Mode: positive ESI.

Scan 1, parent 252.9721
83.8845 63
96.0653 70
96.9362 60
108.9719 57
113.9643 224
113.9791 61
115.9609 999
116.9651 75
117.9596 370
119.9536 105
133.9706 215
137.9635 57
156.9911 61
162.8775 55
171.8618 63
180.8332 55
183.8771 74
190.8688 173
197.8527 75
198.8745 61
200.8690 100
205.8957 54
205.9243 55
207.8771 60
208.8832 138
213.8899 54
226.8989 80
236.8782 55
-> Reads as inorganic or metal-containing ion. A better scan would help confirm this. It comes off at 985 s.

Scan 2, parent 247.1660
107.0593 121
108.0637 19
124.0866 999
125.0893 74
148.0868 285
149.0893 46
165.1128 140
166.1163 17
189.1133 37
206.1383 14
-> Best ion formula, uncertain: C12H19N6+. It comes off at 972 s.
Annotated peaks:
- m/z 107.0593 C6H7N2+
- m/z 124.0866 C6H10N3+
- m/z 148.0868 C8H10N3+ (loss of C4H9N3)
- m/z 165.1128 C8H13N4+ (loss of C4H6N2)

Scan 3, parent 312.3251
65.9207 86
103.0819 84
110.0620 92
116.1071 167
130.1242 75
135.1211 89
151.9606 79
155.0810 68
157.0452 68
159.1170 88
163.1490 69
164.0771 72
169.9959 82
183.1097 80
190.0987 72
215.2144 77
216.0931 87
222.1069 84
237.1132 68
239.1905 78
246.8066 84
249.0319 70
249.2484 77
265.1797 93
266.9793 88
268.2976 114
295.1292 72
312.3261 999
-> Best ion formula, uncertain: C20H42NO+. A better scan would help confirm this. It comes off at 816 s.

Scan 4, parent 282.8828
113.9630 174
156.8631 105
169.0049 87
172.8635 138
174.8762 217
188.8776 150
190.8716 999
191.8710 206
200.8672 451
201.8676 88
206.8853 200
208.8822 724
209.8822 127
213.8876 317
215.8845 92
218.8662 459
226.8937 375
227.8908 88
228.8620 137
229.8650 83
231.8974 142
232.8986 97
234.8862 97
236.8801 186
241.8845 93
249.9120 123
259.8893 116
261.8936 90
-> Reads as inorganic or metal-containing ion. It comes off at 990 s.

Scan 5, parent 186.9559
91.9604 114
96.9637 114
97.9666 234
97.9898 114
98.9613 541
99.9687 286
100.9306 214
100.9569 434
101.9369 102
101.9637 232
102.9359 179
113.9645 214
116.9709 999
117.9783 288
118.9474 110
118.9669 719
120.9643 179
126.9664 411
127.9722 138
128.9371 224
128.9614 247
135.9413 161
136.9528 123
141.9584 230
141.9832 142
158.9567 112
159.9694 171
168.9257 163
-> Reads as inorganic or metal-containing ion. A better scan would help confirm this. It comes off at 988 s.

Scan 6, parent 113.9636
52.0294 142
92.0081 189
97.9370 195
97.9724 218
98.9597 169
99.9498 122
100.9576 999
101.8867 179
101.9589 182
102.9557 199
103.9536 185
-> Reads as inorganic or metal-containing ion. A better scan would help confirm this. It comes off at 980 s.

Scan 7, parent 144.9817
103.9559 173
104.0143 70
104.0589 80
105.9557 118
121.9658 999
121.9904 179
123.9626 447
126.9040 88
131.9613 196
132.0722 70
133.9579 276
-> Reads as inorganic or metal-containing ion. It comes off at 969 s.

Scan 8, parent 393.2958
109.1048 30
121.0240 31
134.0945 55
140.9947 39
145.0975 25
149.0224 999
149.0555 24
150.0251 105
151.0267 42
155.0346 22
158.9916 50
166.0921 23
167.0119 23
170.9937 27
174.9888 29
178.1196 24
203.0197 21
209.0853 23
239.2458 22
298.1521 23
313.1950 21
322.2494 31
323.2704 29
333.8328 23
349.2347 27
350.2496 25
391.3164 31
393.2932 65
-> Best ion formula, uncertain: C22H42NaO4+. A better scan would help confirm this. It comes off at 805 s.

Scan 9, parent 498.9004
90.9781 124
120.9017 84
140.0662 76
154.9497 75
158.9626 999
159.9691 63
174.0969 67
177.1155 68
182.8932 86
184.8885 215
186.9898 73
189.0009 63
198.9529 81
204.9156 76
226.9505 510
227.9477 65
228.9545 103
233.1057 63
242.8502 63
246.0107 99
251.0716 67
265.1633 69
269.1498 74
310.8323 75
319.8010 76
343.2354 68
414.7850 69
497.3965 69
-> Reads as inorganic or metal-containing ion. A better scan would help confirm this. It comes off at 974 s.

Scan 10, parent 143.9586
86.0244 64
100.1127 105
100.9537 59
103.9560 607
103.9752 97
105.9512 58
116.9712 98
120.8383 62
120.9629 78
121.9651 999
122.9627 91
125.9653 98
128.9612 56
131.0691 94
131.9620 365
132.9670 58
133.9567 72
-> Reads as inorganic or metal-containing ion. It comes off at 977 s.

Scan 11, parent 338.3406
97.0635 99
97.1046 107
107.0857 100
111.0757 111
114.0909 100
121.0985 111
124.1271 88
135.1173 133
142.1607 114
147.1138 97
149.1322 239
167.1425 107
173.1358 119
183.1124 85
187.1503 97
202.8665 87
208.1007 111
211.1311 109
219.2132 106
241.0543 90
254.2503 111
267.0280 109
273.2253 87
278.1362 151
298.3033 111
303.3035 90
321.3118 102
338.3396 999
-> Best ion formula, uncertain: C22H44NO+. A better scan would help confirm this. It comes off at 843 s.

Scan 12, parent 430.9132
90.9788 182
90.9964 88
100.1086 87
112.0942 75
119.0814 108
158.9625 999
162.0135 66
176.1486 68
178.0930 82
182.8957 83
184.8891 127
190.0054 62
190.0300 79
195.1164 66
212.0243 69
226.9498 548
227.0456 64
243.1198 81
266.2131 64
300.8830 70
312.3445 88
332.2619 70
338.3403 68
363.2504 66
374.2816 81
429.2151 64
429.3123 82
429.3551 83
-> Reads as inorganic or metal-containing ion. A better scan would help confirm this. It comes off at 973 s.

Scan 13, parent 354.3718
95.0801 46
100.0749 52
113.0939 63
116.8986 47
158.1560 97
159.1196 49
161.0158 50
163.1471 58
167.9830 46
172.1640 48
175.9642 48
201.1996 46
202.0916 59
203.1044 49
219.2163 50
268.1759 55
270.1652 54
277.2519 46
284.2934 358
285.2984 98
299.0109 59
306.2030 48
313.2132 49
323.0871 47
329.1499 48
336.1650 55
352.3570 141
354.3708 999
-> The ion is C23H48NO+. A better scan would help confirm this. It comes off at 832 s.

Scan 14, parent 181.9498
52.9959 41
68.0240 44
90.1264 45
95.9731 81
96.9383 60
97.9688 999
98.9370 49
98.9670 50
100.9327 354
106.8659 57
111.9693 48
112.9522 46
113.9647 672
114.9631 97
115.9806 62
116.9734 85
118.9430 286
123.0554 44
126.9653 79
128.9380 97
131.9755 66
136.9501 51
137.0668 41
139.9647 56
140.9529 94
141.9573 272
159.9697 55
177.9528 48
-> Reads as inorganic or metal-containing ion. It comes off at 991 s.

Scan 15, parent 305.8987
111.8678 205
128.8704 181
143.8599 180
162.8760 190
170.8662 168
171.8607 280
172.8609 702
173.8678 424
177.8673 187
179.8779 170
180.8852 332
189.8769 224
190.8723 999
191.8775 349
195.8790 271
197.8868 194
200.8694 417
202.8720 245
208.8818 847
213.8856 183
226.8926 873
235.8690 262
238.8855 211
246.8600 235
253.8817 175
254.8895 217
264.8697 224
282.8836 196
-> Reads as inorganic or metal-containing ion. It comes off at 1002 s.

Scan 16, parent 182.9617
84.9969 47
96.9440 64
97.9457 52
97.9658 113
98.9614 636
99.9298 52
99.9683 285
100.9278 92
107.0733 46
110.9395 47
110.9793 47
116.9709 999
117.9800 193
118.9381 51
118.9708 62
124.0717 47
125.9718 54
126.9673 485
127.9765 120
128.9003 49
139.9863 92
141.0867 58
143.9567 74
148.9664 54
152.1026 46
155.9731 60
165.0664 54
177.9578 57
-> Reads as inorganic or metal-containing ion. It comes off at 977 s.

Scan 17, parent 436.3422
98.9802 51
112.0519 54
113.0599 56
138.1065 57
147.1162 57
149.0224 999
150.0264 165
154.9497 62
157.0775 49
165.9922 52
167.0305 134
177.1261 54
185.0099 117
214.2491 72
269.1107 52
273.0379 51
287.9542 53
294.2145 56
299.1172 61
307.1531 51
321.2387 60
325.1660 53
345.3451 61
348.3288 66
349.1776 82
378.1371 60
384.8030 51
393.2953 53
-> Best ion formula, uncertain: C26H46NO4+. Class: Benzene and substituted derivatives. It comes off at 807 s.
Candidates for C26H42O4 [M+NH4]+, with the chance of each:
- Dinonyl phthalate, CCCCCCCCCOC(=O)c1ccccc1C(=O)OCCCCCCCCC, p=0.14
- 2-octadecoxycarbonylbenzoic acid, CCCCCCCCCCCCCCCCCCOC(=O)c1ccccc1C(=O)O, p=0.05
- Octyl decyl phthalate, CCCCCCCCCCOC(=O)c1ccccc1C(=O)OCCCCCCCC, p=0.05
- other, p=0.76
Annotated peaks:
- m/z 113.0599 C6H9O2+
- m/z 147.1162 C11H15+
- m/z 149.0224 C8H5O3+
- m/z 177.1261 C12H17O+
- m/z 321.2387 C20H33O3+
- m/z 348.3288 C23H42NO+ (loss of C3H4O3)
- m/z 393.2953 C24H41O4+ (loss of C2H5N)

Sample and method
Organism: Homo sapiens
MS platform: maXis
Sample metadata: blank injection
Study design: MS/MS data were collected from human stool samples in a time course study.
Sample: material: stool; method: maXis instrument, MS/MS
Study: Human Stool Study from Human Stool
MassIVE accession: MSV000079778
